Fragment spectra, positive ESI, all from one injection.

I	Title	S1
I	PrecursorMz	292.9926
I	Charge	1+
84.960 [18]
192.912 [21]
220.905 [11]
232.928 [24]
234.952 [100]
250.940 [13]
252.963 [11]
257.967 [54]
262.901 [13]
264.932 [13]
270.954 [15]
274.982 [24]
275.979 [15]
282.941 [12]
Reads as inorganic or metal-containing ion. (p = 0.80). RT 28 s.

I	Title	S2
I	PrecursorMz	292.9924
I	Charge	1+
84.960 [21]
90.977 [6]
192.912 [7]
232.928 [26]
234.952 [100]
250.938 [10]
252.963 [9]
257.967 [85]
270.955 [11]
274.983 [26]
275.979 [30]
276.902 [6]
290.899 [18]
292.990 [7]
Reads as inorganic or metal-containing ion. (p = 0.80). RT 105 s.

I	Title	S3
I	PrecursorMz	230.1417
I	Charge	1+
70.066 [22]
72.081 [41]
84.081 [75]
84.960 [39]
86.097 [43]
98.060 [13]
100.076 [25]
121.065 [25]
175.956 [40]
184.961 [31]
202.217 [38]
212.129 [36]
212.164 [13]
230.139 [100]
Low-mass fragments fit 86.097 C5H12N+, 84.081 C5H10N+, 72.081 C4H10N+, 70.066 C4H8N+. Possible markers: 86.097 (leucine or isoleucine immonium), 84.081 (lysine or pipecolate immonium), 70.066 (proline immonium). RT 129 s.

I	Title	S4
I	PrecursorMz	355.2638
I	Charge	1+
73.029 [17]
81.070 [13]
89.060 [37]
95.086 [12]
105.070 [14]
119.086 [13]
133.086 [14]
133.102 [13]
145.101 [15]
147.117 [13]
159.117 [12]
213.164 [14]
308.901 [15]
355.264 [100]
Low-mass fragments fit 159.117 C12H15+, 147.117 C11H15+, 145.101 C11H13+, 133.102 C10H13+, 133.086 C6H13O3+, 119.086 C9H11+, 105.070 C8H9+, 95.086 C7H11+, 89.060 C4H9O2+, 81.070 C6H9+, 73.029 C3H5O2+. Possible markers: 133.086 (polyethylene glycol unit), 89.060 (polyethylene glycol unit). RT 138 s.

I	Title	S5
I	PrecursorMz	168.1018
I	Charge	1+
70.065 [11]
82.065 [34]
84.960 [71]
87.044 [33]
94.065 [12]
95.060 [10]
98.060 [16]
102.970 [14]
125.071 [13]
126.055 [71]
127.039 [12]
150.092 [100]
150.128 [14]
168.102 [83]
The ion is C9H14NO2+. This scan alone may not settle the call. (p = 0.97). RT 148 s.
Peak formulas, by exact mass: 70.065 C4H8N+ (C5H6O2 lost); 82.065 C5H8N+ (C4H6O2 lost); 87.044 C4H7O2+ (C5H7N lost); 94.065 C6H8N+ (C3H6O2 lost); 98.060 C5H8NO+ (C4H6O lost); 126.055 C6H8NO2+ (C3H6 lost); 150.092 C9H12NO+ (H2O lost); 168.102 C9H14NO2+ (precursor)

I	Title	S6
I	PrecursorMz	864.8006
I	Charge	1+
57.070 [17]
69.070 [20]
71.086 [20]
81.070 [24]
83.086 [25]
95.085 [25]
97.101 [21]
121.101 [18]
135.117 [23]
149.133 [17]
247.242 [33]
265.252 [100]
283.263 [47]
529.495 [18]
Best ion formula, uncertain: C54H106NO6+. RT 307 s.
Peak formulas, by exact mass: 57.070 C4H9+; 69.070 C5H9+; 71.086 C5H11+; 81.070 C6H9+; 83.086 C6H11+; 95.085 C7H11+; 97.101 C7H13+; 121.101 C9H13+; 135.117 C10H15+; 149.133 C11H17+; 247.242 C18H31+; 265.252 C18H33O+; 283.263 C18H35O2+

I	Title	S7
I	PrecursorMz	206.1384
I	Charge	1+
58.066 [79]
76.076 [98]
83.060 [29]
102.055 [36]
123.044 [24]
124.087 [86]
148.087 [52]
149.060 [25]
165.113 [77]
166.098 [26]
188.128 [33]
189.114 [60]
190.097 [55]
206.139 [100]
The ion is C9H20NO4+. RT 356 s.

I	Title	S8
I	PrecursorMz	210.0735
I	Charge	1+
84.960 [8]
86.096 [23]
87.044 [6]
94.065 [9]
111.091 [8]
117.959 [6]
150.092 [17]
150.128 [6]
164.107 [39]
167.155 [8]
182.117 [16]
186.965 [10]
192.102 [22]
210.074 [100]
Best ion formula, uncertain: C8H13NNaO4+. This ion alone may not settle the call. RT 365 s.

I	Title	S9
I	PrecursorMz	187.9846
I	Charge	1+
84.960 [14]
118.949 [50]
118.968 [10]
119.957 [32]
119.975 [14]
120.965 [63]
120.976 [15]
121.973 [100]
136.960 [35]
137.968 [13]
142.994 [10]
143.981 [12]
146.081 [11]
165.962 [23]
Reads as inorganic or metal-containing ion. (p = 0.80). RT 378 s.

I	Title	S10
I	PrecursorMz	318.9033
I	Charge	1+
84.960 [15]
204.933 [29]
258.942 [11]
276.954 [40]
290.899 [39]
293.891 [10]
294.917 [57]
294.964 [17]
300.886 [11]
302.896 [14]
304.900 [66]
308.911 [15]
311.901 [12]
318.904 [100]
Reads as inorganic or metal-containing ion. (p = 0.80). RT 452 s.

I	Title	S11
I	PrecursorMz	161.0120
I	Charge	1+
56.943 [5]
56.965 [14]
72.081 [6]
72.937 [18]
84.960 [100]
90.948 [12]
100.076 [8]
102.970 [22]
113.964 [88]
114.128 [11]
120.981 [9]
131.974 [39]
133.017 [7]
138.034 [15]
No confident match or formula. RT 463 s.

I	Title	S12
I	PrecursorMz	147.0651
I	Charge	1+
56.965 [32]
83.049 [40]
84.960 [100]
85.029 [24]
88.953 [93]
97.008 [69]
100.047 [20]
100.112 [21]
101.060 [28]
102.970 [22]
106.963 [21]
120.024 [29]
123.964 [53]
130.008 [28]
Ion C6H11O4+, likely [M+H]+ of C6H10O4; structure open. Much of the strong signal is not assigned to this ion. RT 487 s.

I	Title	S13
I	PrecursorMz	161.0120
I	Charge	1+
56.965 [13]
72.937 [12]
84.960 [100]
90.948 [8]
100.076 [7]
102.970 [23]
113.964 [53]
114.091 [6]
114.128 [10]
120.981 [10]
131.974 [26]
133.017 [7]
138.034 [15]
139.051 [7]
No annotation. RT 510 s.

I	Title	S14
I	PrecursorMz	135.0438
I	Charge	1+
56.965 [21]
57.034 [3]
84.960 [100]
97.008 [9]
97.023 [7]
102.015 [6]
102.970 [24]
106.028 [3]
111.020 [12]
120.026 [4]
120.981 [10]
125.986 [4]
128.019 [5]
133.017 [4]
The ion is C8H7O2+. Possibly formed in the source. Much of the strong signal is not assigned to this ion. RT 534 s.

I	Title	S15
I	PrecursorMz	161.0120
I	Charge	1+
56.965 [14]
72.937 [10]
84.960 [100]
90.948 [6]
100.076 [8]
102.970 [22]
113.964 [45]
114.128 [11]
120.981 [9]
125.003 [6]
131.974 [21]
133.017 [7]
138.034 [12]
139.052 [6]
No annotation. RT 540 s.

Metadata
MS platform: Q Exactive
Study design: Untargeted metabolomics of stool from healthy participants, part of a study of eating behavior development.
Run type: blank
Method: C18 RP-UHPLC, Q Exactive, positive mode
Study: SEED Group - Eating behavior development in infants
